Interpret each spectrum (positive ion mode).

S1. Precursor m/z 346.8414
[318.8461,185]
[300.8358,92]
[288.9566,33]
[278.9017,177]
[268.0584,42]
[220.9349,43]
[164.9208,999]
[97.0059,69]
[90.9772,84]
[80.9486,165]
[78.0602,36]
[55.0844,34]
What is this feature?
Likely inorganic or metal-containing ion. The spectrum may be mixed. Observed at 1993 s. Collision energy 27.5.

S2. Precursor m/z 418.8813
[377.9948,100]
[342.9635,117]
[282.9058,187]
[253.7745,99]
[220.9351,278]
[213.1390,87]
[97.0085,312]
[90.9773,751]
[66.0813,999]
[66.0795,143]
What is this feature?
Likely inorganic or metal-containing ion. This scan alone may not settle the call. Observed at 1995 s. Collision energy 27.5.

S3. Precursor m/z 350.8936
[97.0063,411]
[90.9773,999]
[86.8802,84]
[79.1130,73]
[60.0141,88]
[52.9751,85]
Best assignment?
Likely inorganic or metal-containing ion. This scan alone may not settle the call. Observed at 1995 s. Collision energy 27.5.

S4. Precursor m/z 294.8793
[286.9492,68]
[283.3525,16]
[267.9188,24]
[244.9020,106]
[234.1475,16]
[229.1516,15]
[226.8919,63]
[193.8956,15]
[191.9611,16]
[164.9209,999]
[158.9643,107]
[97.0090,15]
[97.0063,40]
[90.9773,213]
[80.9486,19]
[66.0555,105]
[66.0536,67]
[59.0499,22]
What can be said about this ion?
Likely inorganic or metal-containing ion. Observed at 1996 s. Collision energy 27.5.

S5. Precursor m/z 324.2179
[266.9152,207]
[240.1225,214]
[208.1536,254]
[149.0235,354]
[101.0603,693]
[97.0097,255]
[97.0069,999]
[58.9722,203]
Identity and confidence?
Composition C18H30NO4+; not identified further. This scan alone may not settle the call. Some main peaks are unassigned, so the spectrum may be mixed. Observed at 1997 s. Collision energy 27.5.

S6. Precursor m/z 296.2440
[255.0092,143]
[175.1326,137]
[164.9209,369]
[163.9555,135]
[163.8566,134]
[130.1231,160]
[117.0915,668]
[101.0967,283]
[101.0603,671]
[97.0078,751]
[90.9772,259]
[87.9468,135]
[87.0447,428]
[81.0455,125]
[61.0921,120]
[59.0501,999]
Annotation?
Tentative composition C14H34NO5+. This spectrum alone may not be enough to confirm it. The spectrum may be mixed. Observed at 1998 s. Collision energy 27.5.
Assigned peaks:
- m/z 59.0501 C3H7O+
- m/z 87.0447 C4H7O2+
- m/z 101.0603 C5H9O2+ (loss of C9H25NO3)
- m/z 101.0967 C6H13O+ (loss of C8H21NO4)
- m/z 117.0915 C6H13O2+ (loss of C8H21NO3)
Structure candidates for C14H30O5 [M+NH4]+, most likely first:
- 1-[2-[2-[2-(2-ethoxyethoxy)ethoxy]ethoxy]ethoxy]butane, CCCCOCCOCCOCCOCCOCC (0.31)
- not listed (0.69)

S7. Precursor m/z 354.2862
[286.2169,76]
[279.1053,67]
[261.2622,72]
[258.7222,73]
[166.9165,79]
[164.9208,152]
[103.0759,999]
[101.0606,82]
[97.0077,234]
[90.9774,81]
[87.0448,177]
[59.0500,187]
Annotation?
Small ions: 103.0759 C5H11O2+, 101.0606 C5H9O2+, 87.0448 C4H7O2+, 59.0500 C3H7O+. Observed at 1998 s. Collision energy 27.5.

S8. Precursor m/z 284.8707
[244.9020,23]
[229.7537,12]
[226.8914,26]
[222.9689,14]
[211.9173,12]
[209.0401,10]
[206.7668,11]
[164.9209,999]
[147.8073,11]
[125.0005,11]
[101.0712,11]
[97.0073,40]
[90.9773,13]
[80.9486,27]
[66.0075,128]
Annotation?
Likely inorganic or metal-containing ion. Observed at 2002 s. Collision energy 27.5.

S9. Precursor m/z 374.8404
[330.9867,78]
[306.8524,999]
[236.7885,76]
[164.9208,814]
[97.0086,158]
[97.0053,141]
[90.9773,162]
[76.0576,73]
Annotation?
Likely inorganic or metal-containing ion. Observed at 2003 s. Collision energy 27.5.

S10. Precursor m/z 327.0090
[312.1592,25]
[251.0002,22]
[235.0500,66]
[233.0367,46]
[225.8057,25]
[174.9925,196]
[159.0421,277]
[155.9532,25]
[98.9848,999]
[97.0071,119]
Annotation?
Tentative composition C9H19Cl3O4P+. Observed at 2005 s. Collision energy 27.5.

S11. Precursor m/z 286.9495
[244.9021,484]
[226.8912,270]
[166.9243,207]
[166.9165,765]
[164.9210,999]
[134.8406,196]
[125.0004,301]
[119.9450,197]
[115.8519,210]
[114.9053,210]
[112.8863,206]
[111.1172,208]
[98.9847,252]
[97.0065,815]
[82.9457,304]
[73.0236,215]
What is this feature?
Likely inorganic or metal-containing ion. Observed at 2005 s. Collision energy 27.5.

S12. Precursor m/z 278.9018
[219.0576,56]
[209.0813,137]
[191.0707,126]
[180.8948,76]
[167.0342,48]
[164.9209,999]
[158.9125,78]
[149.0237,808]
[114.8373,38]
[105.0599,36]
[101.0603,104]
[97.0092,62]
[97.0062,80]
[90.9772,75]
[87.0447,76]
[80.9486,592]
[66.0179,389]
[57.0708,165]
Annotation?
Not annotated. The spectrum may be mixed. Observed at 2006 s. Collision energy 27.5.

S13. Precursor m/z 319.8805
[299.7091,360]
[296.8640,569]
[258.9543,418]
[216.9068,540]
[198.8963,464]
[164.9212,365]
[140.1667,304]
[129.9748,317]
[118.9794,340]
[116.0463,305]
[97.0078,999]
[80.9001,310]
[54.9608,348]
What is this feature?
Likely inorganic or metal-containing ion. Observed at 2006 s. Collision energy 27.5.

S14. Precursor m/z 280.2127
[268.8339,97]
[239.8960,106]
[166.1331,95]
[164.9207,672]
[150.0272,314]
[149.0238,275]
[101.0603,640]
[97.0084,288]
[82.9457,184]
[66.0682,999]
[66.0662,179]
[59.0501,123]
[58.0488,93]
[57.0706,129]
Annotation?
Small ions: 57.0706 C4H9+. The spectrum may be mixed. Observed at 2008 s. Collision energy 27.5.

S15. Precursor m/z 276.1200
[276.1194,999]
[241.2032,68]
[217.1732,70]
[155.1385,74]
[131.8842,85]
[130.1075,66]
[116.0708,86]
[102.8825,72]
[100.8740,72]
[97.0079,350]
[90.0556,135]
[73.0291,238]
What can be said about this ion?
Small ions: 116.0708 C5H10NO2+, 90.0556 C3H8NO2+, 73.0291 C3H5O2+. The spectrum may be mixed. Observed at 2008 s. Collision energy 27.5.

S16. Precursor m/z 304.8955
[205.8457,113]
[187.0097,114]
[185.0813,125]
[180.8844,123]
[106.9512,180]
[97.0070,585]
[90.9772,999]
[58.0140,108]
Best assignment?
Likely inorganic or metal-containing ion. This scan alone may not settle the call. Observed at 2009 s. Collision energy 27.5.

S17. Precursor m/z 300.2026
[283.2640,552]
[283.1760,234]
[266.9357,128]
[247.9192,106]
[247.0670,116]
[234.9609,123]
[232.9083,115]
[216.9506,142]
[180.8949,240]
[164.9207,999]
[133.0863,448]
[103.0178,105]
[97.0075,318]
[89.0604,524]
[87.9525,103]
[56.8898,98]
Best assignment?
Tentative composition C12H30NO7+. This spectrum alone may not be enough to confirm it. Some main peaks are unassigned, so the spectrum may be mixed. The spectrum may be mixed. Observed at 2009 s. Collision energy 27.5.

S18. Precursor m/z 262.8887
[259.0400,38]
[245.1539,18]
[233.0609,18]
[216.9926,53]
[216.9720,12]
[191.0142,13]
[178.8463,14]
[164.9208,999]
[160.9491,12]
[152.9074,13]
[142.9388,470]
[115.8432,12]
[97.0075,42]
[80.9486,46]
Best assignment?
Likely inorganic or metal-containing ion. Observed at 2010 s. Collision energy 27.5.

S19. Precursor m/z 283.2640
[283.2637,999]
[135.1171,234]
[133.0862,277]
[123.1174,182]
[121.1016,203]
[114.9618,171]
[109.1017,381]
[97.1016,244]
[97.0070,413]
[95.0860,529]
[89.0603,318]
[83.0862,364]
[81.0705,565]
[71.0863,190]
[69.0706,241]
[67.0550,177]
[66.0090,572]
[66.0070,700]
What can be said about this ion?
C18H35O2+; most likely C18H34O2 as [M+H]+. No structure assigned. Observed at 2011 s. Collision energy 27.5.
Assigned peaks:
- m/z 67.0550 C5H7+
- m/z 69.0706 C5H9+
- m/z 71.0863 C5H11+
- m/z 81.0705 C6H9+
- m/z 83.0862 C6H11+
- m/z 95.0860 C7H11+ (loss of C11H24O2)
- m/z 97.1016 C7H13+ (loss of C11H22O2)
- m/z 109.1017 C8H13+ (loss of C10H22O2)
- m/z 121.1016 C9H13+ (loss of C9H22O2)
- m/z 123.1174 C9H15+ (loss of C9H20O2)
- m/z 135.1171 C10H15+ (loss of C8H20O2)
- m/z 283.2637 C18H35O2+ precursor

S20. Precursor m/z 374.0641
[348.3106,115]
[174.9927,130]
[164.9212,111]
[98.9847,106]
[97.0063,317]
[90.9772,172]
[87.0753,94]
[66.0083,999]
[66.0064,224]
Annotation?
Likely inorganic or metal-containing ion. This scan alone may not settle the call. Observed at 2013 s. Collision energy 27.5.

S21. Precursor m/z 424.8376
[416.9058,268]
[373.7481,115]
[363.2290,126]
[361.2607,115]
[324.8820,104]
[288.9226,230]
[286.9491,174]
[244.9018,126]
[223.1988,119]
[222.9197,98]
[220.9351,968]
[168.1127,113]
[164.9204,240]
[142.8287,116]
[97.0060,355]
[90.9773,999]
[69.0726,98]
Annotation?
Likely inorganic or metal-containing ion. The spectrum may be mixed. Observed at 2014 s. Collision energy 27.5.

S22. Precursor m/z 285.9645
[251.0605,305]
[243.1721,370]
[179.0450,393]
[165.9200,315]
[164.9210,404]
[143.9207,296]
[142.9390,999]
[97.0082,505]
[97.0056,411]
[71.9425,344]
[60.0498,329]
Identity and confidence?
Likely inorganic or metal-containing ion. This scan alone may not settle the call. The spectrum may be mixed. Observed at 2014 s. Collision energy 27.5.

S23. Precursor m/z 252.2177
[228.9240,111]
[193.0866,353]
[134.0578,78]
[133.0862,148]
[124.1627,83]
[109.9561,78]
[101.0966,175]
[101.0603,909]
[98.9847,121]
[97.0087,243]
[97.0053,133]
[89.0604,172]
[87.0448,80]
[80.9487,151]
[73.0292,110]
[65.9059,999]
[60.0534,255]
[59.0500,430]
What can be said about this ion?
No confident match or formula. The spectrum may be mixed. Observed at 2015 s. Collision energy 27.5.

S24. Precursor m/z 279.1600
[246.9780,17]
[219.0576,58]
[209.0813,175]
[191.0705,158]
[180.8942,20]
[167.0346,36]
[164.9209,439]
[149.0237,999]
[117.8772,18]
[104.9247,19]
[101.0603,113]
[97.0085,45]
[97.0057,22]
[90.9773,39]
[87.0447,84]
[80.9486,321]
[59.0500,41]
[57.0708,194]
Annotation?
Tentative composition C16H23O4+. Class: Benzene and substituted derivatives. This scan alone may not settle the call. The spectrum may be mixed. Observed at 2016 s. Collision energy 27.5.
Assigned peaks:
- m/z 57.0708 C4H9+
- m/z 59.0500 C3H7O+
- m/z 87.0447 C4H7O2+ (loss of C12H16O2)
- m/z 101.0603 C5H9O2+ (loss of C11H14O2)
- m/z 149.0237 C8H5O3+ (loss of C8H18O)
- m/z 191.0705 C11H11O3+ (loss of C5H12O)
- m/z 209.0813 C11H13O4+ (loss of C5H10)
Structure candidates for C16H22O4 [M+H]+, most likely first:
- Diisobutyl phthalate, CC(C)COC(=O)c1ccccc1C(=O)OCC(C)C (0.11)
- O=C1CCC2(CC1)OOC1(O2)C2CC3CC(C2)CC1C3 (0.03)
- not listed (0.86)

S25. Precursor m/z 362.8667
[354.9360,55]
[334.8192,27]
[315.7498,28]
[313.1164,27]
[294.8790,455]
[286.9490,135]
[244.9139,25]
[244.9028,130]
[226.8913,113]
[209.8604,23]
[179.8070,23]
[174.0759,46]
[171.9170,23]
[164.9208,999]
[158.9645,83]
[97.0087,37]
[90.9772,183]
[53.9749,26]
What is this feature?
Likely inorganic or metal-containing ion. Observed at 2016 s. Collision energy 27.5.

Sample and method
Organism: Homo sapiens
Instrument: Thermo Q Exactive Orbitrap
Extract: hexane phase
Time: day 19
Treatment: adipogenic differentiation cocktail
Material: Adipocyte spheroids
Method: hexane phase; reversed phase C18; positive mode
Strain: TERT-hWA
Study: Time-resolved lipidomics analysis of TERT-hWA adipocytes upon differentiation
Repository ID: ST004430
